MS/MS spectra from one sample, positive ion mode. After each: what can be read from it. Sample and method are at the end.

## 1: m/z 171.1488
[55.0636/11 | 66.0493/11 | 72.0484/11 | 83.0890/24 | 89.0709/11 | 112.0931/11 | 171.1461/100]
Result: Tentative composition C9H19N2O+. RT = 12.3 min

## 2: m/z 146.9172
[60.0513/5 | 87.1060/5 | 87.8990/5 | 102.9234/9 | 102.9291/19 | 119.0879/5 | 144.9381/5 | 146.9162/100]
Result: Reads as inorganic or metal-containing ion. (p = 0.65). RT = 0.1 min

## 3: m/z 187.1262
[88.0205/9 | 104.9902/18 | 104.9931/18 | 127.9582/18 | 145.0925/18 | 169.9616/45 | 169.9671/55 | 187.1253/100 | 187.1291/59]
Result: Tentative composition C9H19N2S+. This spectrum alone may not be enough to confirm it. RT = 16.3 min

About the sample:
Source: Homo sapiens
Preparation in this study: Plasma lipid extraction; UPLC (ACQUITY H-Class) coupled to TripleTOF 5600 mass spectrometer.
Clinical group: cervical intraepithelial neoplasia grade 1
Material: plasma
Data set: Comparable plasma lipid changes in patients with high-grade cervical intraepithelial neoplasia and patients with cervical cancer
Accession: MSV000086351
